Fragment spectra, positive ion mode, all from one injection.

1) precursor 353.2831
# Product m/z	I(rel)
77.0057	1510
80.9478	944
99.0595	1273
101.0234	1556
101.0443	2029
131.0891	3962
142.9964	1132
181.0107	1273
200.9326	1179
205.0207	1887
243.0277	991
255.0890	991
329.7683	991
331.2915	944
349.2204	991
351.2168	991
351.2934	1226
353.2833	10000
Small ions: 142.9964 C5H3O5+, 101.0234 C4H5O3+. RT 7.7 min.

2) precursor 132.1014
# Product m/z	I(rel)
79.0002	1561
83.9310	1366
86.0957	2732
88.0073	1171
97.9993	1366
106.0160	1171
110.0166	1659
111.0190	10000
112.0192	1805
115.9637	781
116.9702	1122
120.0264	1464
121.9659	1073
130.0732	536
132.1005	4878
Ion C6H14NO2+, likely [M+H]+ of C6H13NO2; structure open. Much of the strong signal is not assigned to this ion. RT 7.8 min.

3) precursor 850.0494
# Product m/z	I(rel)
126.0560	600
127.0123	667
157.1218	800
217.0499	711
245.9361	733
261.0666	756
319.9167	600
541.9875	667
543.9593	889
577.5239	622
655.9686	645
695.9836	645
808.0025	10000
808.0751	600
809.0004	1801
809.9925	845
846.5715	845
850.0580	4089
Losses from the precursor: C3H6 to 808.0025. Small ions: 157.1218 C9H17O2+. RT 7.8 min.

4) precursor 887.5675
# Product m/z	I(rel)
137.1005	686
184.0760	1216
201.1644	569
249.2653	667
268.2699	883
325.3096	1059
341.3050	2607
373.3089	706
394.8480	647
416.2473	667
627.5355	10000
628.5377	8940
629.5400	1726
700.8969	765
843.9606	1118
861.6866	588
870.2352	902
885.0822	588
Likely the lipid PI 38:4 (C47H83O13P, [M+H]+). A better scan would help confirm this. RT 7.8 min.

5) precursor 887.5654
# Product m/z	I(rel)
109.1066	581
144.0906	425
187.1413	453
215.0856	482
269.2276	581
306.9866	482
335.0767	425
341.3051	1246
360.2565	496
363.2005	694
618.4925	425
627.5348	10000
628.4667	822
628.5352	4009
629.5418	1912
Assigned ions: 627.5348 C41H71O4+, 341.3051 C21H41O3+. Likely the lipid PI 38:4 (C47H83O13P, [M+H]+). RT 7.9 min.

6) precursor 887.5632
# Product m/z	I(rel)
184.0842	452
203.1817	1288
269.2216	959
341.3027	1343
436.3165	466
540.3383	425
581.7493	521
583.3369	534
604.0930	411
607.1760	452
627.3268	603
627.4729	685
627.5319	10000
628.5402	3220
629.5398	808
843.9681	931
Fragments: 627.5319 C41H71O4+, 627.4729 C36H68O6P+, 341.3027 C21H41O3+. Ion C47H84O13P+, likely [M+H]+ of C47H83O13P; structure open. Class: Glycerophospholipids. RT 7.9 min.

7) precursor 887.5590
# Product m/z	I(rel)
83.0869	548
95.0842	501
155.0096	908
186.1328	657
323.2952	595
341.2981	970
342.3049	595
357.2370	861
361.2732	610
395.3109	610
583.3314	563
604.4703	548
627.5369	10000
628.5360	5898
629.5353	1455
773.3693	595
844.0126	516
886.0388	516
Ion formula probably C47H84O13P+. A better scan would help confirm this. RT 8.0 min.

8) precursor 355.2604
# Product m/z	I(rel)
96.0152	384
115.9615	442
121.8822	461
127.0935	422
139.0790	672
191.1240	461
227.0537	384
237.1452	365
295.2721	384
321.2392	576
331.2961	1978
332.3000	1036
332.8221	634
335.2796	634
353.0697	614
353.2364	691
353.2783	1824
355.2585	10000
Ion formula C22H36NaO2+; adduct and structure open. Another ion of the same compound would help confirm this. RT 8.0 min.

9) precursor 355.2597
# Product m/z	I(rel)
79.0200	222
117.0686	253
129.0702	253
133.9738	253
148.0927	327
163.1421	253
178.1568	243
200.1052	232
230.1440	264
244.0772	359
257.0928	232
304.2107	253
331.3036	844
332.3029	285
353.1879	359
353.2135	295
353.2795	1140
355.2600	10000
Ion formula C22H36NaO2+; adduct and structure open. Another ion of the same compound would help confirm this. RT 8.0 min.

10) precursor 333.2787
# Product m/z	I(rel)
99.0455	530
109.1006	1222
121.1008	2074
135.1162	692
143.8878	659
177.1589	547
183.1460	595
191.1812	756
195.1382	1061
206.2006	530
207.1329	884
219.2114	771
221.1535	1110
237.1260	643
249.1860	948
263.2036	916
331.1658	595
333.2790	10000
Main product ions: 121.1008 C9H13+, 109.1006 C8H13+. Tentatively the lipid FA 22:4 (C22H36O2, [M+H]+). RT 8.0 min.

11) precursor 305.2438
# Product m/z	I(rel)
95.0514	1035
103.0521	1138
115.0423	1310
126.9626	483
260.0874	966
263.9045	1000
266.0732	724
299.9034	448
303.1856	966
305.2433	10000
Ion formula probably C18H34NaO2+. Another ion of the same compound would help confirm this. RT 8.0 min.

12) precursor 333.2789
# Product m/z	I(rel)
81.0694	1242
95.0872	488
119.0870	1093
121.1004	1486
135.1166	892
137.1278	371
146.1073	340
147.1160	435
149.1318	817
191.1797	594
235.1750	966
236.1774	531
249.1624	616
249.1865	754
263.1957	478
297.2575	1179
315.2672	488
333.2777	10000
Main product ions: 297.2575 C22H33+, 135.1166 C10H15+, 121.1004 C9H13+, 81.0694 C6H9+. Ion formula C22H37O2+; adduct and structure open. RT 8.0 min.

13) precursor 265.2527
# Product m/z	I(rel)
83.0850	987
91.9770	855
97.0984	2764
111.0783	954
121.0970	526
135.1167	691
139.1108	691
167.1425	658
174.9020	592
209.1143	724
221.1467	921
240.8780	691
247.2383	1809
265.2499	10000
Small ions: 167.1425 C11H19O+, 135.1167 C10H15+, 83.0850 C6H11+. RT 8.0 min.

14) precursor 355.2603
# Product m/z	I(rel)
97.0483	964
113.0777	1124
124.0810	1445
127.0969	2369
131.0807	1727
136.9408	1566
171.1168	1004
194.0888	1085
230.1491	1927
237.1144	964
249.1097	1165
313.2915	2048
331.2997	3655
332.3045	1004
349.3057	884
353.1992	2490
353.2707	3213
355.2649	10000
Small ions: 131.0807 C5H11N2O2+, 127.0969 C5H11N4+. RT 8.0 min.

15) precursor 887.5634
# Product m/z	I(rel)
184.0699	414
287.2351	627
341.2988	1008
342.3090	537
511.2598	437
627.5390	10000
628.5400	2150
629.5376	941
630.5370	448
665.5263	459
Ion formula probably C47H84O13P+. A better scan would help confirm this. RT 8.1 min.

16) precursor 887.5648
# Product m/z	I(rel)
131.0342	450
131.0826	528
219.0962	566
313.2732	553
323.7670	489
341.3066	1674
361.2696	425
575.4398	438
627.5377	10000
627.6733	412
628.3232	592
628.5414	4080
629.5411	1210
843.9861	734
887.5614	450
Ion formula probably C47H84O13P+. A better scan would help confirm this. RT 8.1 min.

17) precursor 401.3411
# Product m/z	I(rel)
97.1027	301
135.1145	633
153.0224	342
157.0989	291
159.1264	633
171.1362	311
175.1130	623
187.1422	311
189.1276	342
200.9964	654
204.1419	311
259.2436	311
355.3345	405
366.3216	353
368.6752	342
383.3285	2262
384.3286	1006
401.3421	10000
Fragment formulas: 383.3285 C27H43O+, 355.3345 C26H43+. Ion formula C27H45O2+; adduct and structure open. RT 8.1 min.

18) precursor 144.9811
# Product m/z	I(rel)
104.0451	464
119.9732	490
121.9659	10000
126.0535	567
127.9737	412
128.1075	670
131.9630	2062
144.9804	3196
Reads as inorganic or metal-containing ion. RT 8.2 min.

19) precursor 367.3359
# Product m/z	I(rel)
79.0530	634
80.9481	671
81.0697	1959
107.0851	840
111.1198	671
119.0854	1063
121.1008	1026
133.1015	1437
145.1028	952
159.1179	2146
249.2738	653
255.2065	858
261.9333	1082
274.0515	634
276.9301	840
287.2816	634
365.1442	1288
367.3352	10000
Fragments: 133.1015 C10H13+, 81.0697 C6H9+. Ion formula probably C27H43+. RT 8.3 min.

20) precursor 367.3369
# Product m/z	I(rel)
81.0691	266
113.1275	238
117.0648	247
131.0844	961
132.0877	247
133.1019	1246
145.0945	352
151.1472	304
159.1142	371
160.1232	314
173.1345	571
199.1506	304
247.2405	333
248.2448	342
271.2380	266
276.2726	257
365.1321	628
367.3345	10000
Ion formula C27H43+; adduct and structure open. A better scan would help confirm this. RT 8.3 min.

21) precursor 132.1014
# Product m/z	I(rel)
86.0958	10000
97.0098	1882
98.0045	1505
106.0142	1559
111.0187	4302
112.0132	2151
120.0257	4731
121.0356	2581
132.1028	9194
Tentatively Leucine, CC(C)CC(N)C(=O)O or a related isomer (C6H13NO2, [M+H]+). RT 8.3 min.

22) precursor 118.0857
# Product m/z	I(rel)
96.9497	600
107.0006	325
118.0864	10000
Ion formula probably C5H12NO2+. A better scan would help confirm this. RT 8.6 min.

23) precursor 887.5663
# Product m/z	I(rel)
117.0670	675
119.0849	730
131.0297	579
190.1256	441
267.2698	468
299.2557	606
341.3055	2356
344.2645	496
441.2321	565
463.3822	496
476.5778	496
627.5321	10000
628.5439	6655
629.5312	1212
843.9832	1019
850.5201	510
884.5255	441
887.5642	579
Peaks explained: 627.5321 C41H71O4+, 341.3055 C21H41O3+. Tentatively the lipid PI 38:4 (C47H83O13P, [M+H]+). RT 8.7 min.

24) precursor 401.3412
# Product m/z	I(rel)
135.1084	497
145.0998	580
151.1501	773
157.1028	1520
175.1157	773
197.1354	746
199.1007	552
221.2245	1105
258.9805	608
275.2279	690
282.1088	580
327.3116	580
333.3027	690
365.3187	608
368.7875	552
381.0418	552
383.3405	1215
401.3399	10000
Ion formula probably C27H45O2+. A better scan would help confirm this. RT 8.7 min.

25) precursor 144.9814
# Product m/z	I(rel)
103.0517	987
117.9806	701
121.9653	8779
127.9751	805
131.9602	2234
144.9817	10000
Reads as inorganic or metal-containing ion. A better scan would help confirm this. RT 8.7 min.

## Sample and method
Source: Mus musculus
Acquired on: maXis
Sample: health: autism spectrum disorder model
Dataset: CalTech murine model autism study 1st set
